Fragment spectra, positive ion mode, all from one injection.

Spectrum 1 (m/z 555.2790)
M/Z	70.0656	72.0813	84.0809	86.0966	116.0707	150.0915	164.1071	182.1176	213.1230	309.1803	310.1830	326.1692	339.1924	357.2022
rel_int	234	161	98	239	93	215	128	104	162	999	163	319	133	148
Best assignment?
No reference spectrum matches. No formula scored well. Fragments with one fitting formula: 164.1071 C10H14NO+, 150.0915 C9H12NO+, 116.0707 C5H10NO2+, 86.0966 C5H12N+, 84.0809 C5H10N+, 72.0813 C4H10N+, 70.0656 C4H8N+. Elutes at 1.1 min.

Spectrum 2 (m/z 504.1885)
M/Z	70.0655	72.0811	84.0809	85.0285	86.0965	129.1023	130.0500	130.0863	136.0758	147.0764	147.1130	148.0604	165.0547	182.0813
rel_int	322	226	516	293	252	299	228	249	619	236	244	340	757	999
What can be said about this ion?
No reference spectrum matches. No formula scored well. Fragments with one fitting formula: 147.1130 C6H15N2O2+, 147.0764 C5H11N2O3+, 136.0758 C8H10NO+, 130.0863 C6H12NO2+, 130.0500 C5H8NO3+, 129.1023 C6H13N2O+, 86.0965 C5H12N+, 85.0285 C4H5O2+, 84.0809 C5H10N+, 72.0811 C4H10N+, 70.0655 C4H8N+. Elutes at 0.4 min.

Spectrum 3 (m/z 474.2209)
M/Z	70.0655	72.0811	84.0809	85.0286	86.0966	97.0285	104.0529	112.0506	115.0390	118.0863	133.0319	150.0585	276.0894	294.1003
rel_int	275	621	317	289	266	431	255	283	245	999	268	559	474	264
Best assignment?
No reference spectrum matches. No formula scored well. Fragments with one fitting formula: 118.0863 C5H12NO2+, 115.0390 C5H7O3+, 112.0506 C4H6N3O+, 97.0285 C5H5O2+, 86.0966 C5H12N+, 85.0286 C4H5O2+, 84.0809 C5H10N+, 72.0811 C4H10N+, 70.0655 C4H8N+. Elutes at 0.4 min.

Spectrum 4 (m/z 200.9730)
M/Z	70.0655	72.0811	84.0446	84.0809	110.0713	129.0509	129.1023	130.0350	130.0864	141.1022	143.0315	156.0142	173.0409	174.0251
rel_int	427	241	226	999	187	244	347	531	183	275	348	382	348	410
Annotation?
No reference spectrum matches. No formula scored well. Elutes at 0.2 min.

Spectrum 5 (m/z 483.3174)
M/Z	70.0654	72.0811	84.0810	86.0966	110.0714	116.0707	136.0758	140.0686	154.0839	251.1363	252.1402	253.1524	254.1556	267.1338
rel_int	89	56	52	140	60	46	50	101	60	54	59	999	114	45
ion	C4H8N+	C4H10N+	C5H10N+	C5H12N+	C5H8N3+	C5H10NO2+	C8H10NO+	C5H11NNaO2+	C6H13NNaO2+	-	-	C11H22N2NaO3+	-	-
Identity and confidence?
Ion formula probably C22H44N4NaO6+. Class: Carboxylic acids and derivatives. Confidence 0.88. Elutes at 0.8 min.

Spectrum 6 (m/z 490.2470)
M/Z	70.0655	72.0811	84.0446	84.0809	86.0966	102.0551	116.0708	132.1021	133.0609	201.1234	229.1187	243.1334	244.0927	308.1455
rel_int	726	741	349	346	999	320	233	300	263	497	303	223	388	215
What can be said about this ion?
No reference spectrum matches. No formula scored well. Fragments with one fitting formula: 132.1021 C6H14NO2+, 116.0708 C5H10NO2+, 102.0551 C4H8NO2+, 86.0966 C5H12N+, 84.0809 C5H10N+, 84.0446 C4H6NO+, 72.0811 C4H10N+, 70.0655 C4H8N+. Elutes at 1.5 min.

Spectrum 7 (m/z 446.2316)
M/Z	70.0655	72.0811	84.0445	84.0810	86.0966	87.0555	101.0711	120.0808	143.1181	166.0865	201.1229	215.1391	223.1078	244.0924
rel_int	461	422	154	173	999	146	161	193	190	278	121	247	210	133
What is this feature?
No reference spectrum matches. Candidate ion formulas, none certain: C20H36N3O6S+ (score 0.33, explains 100%). Fragments with one fitting formula: 143.1181 C7H15N2O+, 101.0711 C4H9N2O+, 87.0555 C3H7N2O+, 86.0966 C5H12N+, 84.0810 C5H10N+, 84.0445 C4H6NO+, 72.0811 C4H10N+, 70.0655 C4H8N+. Elutes at 1.0 min.

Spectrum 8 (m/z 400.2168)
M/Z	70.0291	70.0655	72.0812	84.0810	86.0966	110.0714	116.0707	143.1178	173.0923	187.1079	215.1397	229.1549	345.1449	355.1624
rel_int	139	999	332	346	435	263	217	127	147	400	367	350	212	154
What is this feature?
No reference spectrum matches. No formula scored well. Fragments with one fitting formula: 173.0923 C7H13N2O3+, 116.0707 C5H10NO2+, 110.0714 C5H8N3+, 86.0966 C5H12N+, 84.0810 C5H10N+, 72.0812 C4H10N+, 70.0655 C4H8N+, 70.0291 C3H4NO+. Elutes at 1.4 min.

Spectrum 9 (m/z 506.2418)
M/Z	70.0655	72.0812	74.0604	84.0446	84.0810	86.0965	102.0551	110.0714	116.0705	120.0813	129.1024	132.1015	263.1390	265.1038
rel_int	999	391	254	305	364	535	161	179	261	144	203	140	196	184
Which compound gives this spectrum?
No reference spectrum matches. No formula scored well. Fragments with one fitting formula: 129.1024 C6H13N2O+, 116.0705 C5H10NO2+, 110.0714 C5H8N3+, 102.0551 C4H8NO2+, 86.0965 C5H12N+, 84.0810 C5H10N+, 84.0446 C4H6NO+, 74.0604 C3H8NO+, 72.0812 C4H10N+, 70.0655 C4H8N+. Elutes at 1.5 min.

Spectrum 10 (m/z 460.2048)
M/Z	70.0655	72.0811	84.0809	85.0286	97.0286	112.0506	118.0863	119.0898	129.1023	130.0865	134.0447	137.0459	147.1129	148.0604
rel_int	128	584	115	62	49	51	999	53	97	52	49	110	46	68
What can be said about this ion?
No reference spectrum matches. No formula scored well. Fragments with one fitting formula: 137.0459 C5H5N4O+, 130.0865 C6H12NO2+, 129.1023 C6H13N2O+, 118.0863 C5H12NO2+, 112.0506 C4H6N3O+, 85.0286 C4H5O2+, 84.0809 C5H10N+, 72.0811 C4H10N+, 70.0655 C4H8N+. Elutes at 0.3 min.

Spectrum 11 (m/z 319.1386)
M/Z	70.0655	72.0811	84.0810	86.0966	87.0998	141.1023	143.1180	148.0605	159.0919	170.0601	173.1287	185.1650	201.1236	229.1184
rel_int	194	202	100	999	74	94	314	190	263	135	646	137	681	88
ion	C4H8N+	C4H10N+	C5H10N+	C5H12N+	-	C7H13N2O+ (loss of C8H6N2O3)	C7H15N2O+ (loss of C8H4N2O3)	C5H10NO4+ (loss of C10H9N3)	C10H11N2+ (loss of C5H8N2O4)	C11H8NO+ (loss of C4H11N3O3)	-	-	-	-
What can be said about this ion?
Ion formula probably C15H19N4O4+. This spectrum alone may not be enough to confirm it. Confidence 0.54. Elutes at 0.6 min.

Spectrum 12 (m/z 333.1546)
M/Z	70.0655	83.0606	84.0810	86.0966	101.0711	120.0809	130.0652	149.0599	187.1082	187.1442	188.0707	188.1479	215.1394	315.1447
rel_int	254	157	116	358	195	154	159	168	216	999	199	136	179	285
ion	C4H8N+	C4H7N2+	C5H10N+	C5H12N+	C4H9N2O+	-	C9H8N+	C9H9O2+ (loss of C7H12N4O2)	C8H15N2O3+ (loss of C8H6N2O)	-	C11H10NO2+ (loss of C5H11N3O2)	-	-	C16H19N4O3+ (loss of H2O)
Which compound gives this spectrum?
The ion is C16H21N4O4+. Class: Carboxylic acids and derivatives. Confidence 1.00. Elutes at 1.7 min.

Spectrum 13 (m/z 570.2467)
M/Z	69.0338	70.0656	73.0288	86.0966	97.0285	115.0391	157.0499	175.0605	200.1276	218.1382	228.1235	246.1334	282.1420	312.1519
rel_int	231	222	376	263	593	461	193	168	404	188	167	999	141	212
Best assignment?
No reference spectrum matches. No formula scored well. Fragments with one fitting formula: 115.0391 C5H7O3+, 97.0285 C5H5O2+, 86.0966 C5H12N+, 73.0288 C3H5O2+, 70.0656 C4H8N+, 69.0338 C4H5O+. Elutes at 0.8 min.

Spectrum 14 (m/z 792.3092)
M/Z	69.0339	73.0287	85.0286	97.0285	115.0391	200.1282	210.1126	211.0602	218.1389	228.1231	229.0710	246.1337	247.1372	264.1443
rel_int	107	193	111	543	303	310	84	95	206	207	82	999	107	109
ion	C4H5O+	C3H5O2+	C4H5O2+	C5H5O2+	C5H7O3+	C10H18NO3+	C11H16NO3+	C10H11O5+	C10H20NO4+	C11H18NO4+	C10H13O6+	C11H20NO5+	-	C11H22NO6+
What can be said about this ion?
Ion formula probably C31H54NO22+. Confidence 0.54. Elutes at 0.5 min.

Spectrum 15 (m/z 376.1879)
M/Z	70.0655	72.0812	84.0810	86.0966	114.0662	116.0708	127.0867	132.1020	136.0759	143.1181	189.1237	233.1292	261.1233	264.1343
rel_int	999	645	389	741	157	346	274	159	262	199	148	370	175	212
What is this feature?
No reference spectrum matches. Candidate ion formulas, none certain: C19H26N3O5+ (score 0.10, explains 100%). Fragments with one fitting formula: 143.1181 C7H15N2O+, 136.0759 C8H10NO+, 132.1020 C6H14NO2+, 127.0867 C6H11N2O+, 116.0708 C5H10NO2+, 114.0662 C4H8N3O+, 86.0966 C5H12N+, 84.0810 C5H10N+, 72.0812 C4H10N+, 70.0655 C4H8N+. Elutes at 1.4 min.

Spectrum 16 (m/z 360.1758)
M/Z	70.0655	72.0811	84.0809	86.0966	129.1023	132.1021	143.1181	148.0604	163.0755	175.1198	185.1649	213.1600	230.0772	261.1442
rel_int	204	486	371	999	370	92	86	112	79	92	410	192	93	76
ion	C4H8N+	C4H10N+	C5H10N+	C5H12N+	C6H13N2O+	C6H14NO2+	C7H15N2O+	C5H10NO4+	C10H11O2+ (loss of C5H15N3O5)	-	C10H21N2O+ (loss of C5H5NO6)	C11H21N2O2+ (loss of C4H5NO5)	C8H12N3O5+ (loss of C7H14O2)	C11H21N2O5+ (loss of C4H5NO2)
Best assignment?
Ion formula probably C15H26N3O7+. Confidence 0.50. Elutes at 0.8 min.

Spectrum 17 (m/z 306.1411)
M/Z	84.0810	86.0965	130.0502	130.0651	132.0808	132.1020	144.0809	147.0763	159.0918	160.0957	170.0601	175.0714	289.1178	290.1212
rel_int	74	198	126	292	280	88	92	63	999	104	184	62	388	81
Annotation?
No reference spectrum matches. No formula scored well. Fragments with one fitting formula: 147.0763 C5H11N2O3+, 132.1020 C6H14NO2+, 132.0808 C9H10N+, 130.0502 C5H8NO3+, 86.0965 C5H12N+, 84.0810 C5H10N+. Elutes at 0.8 min.

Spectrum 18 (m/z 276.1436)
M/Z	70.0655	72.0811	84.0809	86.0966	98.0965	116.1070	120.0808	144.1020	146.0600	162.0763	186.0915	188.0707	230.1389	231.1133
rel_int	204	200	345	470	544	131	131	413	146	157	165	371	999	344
ion	C4H8N+	C4H10N+	C5H10N+ (loss of C7H12O6)	C5H12N+ (loss of C7H10O6)	C6H12N+ (loss of C6H10O6)	C6H14NO+ (loss of C6H8O5)	-	C7H14NO2+ (loss of C5H8O4)	C9H8NO+ (loss of C3H14O5)	C6H12NO4+ (loss of C6H10O2)	C12H12NO+ (loss of H10O5)	C11H10NO2+ (loss of CH12O4)	C11H20NO4+ (loss of CH2O2)	-
Which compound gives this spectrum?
Ion C12H22NO6+, likely [M+H]+ of C12H21NO6; structure open. Class: Carboxylic acids and derivatives. A better scan would help confirm this. Confidence 0.80. Elutes at 1.5 min.

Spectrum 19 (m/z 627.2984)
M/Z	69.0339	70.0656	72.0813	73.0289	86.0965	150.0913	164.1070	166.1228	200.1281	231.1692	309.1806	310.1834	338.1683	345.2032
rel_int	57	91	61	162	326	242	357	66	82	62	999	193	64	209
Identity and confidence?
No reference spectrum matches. No formula scored well. Fragments with one fitting formula: 166.1228 C10H16NO+, 164.1070 C10H14NO+, 86.0965 C5H12N+, 73.0289 C3H5O2+, 72.0813 C4H10N+, 70.0656 C4H8N+, 69.0339 C4H5O+. Elutes at 1.2 min.

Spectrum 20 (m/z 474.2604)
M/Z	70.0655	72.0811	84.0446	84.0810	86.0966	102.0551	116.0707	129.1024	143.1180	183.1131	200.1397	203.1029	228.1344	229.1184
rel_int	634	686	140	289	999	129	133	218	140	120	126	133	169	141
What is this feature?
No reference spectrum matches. Candidate ion formulas, none certain: C25H36N3O6+ (score 0.14, explains 100%). Fragments with one fitting formula: 143.1180 C7H15N2O+, 129.1024 C6H13N2O+, 116.0707 C5H10NO2+, 102.0551 C4H8NO2+, 86.0966 C5H12N+, 84.0810 C5H10N+, 84.0446 C4H6NO+, 72.0811 C4H10N+, 70.0655 C4H8N+. Elutes at 1.6 min.

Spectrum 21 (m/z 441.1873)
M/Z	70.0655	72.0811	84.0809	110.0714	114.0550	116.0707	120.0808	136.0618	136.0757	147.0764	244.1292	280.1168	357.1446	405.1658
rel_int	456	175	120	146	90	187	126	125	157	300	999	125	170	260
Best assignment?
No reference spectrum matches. Candidate ion formulas, none certain: C21H25N6O5+ (score 0.34, explains 97%). Neutral losses: 2 H2O to 405.1658. Fragments with one fitting formula: 147.0764 C5H11N2O3+, 136.0618 C5H6N5+, 116.0707 C5H10NO2+, 114.0550 C5H8NO2+, 110.0714 C5H8N3+, 84.0809 C5H10N+, 72.0811 C4H10N+, 70.0655 C4H8N+. Elutes at 0.6 min.

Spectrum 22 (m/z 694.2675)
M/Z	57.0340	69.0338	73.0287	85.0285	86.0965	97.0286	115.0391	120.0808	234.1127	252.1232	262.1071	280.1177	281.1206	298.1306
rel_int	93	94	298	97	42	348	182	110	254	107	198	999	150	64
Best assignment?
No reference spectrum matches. Candidate ion formulas, none certain: C28H44N3O17+ (score 0.26, explains 98%). Fragments with one fitting formula: 115.0391 C5H7O3+, 97.0286 C5H5O2+, 85.0285 C4H5O2+, 73.0287 C3H5O2+, 69.0338 C4H5O+, 57.0340 C3H5O+. Elutes at 0.8 min.

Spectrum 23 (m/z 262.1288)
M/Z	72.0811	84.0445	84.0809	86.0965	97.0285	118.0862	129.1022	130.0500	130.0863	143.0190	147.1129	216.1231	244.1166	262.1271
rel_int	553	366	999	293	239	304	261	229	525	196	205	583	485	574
ion	C4H10N+ (loss of C7H10O6)	C4H6NO+ (loss of C7H14O5)	C5H10N+ (loss of C6H10O6)	C5H12N+ (loss of C6H8O6)	C5H5O2+ (loss of C6H15NO4)	C5H12NO2+ (loss of C6H8O4)	-	C5H8NO3+ (loss of C6H12O3)	C6H12NO2+ (loss of C5H8O4)	-	-	C10H18NO4+ (loss of CH2O2)	-	C11H20NO6+ (precursor)
Which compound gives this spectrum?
The ion is C11H20NO6+. Class: Carboxylic acids and derivatives. A better scan would help confirm this. Confidence 0.96. Elutes at 0.3 min.

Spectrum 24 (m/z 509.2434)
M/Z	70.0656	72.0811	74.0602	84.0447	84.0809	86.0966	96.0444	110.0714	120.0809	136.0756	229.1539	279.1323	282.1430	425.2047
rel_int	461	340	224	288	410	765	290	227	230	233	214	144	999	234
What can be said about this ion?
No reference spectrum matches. No formula scored well. Fragments with one fitting formula: 110.0714 C5H8N3+, 96.0444 C5H6NO+, 86.0966 C5H12N+, 84.0809 C5H10N+, 84.0447 C4H6NO+, 74.0602 C3H8NO+, 72.0811 C4H10N+, 70.0656 C4H8N+. Elutes at 0.9 min.

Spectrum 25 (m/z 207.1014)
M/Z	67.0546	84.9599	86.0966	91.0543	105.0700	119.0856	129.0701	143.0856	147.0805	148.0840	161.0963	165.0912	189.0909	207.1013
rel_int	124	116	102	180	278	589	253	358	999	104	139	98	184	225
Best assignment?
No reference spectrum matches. No formula scored well. Neutral losses: H2O to 189.0909, CH2O2 to 161.0963, C2H4O2 to 147.0805, CH2O2 + H2O to 143.0856. Fragments with one fitting formula: 143.0856 C11H11+, 129.0701 C10H9+, 119.0856 C9H11+, 105.0700 C8H9+, 91.0543 C7H7+, 86.0966 C5H12N+, 67.0546 C5H7+. Elutes at 1.5 min.

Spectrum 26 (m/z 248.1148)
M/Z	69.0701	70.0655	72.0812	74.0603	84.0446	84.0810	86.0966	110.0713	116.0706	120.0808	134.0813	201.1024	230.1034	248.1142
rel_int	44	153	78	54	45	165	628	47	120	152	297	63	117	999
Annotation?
Ion C11H14N5O2+, likely [M+H]+ of C11H13N5O2; structure open. Elutes at 1.1 min.

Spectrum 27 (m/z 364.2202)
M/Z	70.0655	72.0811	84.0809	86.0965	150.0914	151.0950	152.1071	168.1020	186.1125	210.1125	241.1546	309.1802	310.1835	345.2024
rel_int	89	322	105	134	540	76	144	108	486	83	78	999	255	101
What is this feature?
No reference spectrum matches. No formula scored well. Fragments with one fitting formula: 152.1071 C9H14NO+, 150.0914 C9H12NO+, 86.0965 C5H12N+, 84.0809 C5H10N+, 72.0811 C4H10N+, 70.0655 C4H8N+. Elutes at 1.5 min.

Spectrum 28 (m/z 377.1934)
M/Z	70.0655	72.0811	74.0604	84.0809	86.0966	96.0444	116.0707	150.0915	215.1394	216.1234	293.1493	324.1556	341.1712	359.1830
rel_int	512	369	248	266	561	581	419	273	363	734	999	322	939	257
ion	C4H8N+	C4H10N+	C3H8NO+	C5H10N+	C5H12N+	C5H6NO+	C5H10NO2+	C9H12NO+	C10H19N2O3+ (loss of C6H10O5)	C10H18NO4+ (loss of C6H11NO4)	C15H21N2O4+ (loss of CH8O4)	-	C16H25N2O6+ (loss of 2 H2O)	C16H27N2O7+ (loss of H2O)
Best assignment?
Ion C16H29N2O8+, likely [M+H]+ of C16H28N2O8; structure open. Confidence 0.72. Elutes at 0.8 min.

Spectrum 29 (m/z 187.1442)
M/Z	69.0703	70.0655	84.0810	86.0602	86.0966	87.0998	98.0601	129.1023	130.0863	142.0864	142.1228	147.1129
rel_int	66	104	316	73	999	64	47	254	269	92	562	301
ion	C5H9+ (loss of C4H10N2O2)	C4H8N+ (loss of C5H11NO2)	C5H10N+ (loss of C4H9NO2)	C4H8NO+ (loss of C5H11NO)	C5H12N+ (loss of C4H7NO2)	-	C5H8NO+ (loss of C4H11NO)	C6H13N2O+ (loss of C3H6O)	C6H12NO2+ (loss of C3H7N)	C7H12NO2+ (loss of C2H7N)	C8H16NO+ (loss of CH3NO)	C6H15N2O2+ (loss of C3H4)
Annotation?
Ion formula probably C9H19N2O2+. May be an in-source fragment. Confidence 0.78. Elutes at 0.5 min.

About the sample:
Sample origin: Mus musculus
Instrument: QExactive
Preparation in this study: Fecal pellets dried, homogenized, extracted with 50% methanol, resuspended in 50:50 methanol/water. UHPLC Kinetex C18 with water/acetonitrile 0.1% formic acid gradient, Q Exactive, positive mode, data-dependent MS2.
Material: feces
Time: 1 week
Strain: DBA/2J
Project: Mouse Paroxetine administration
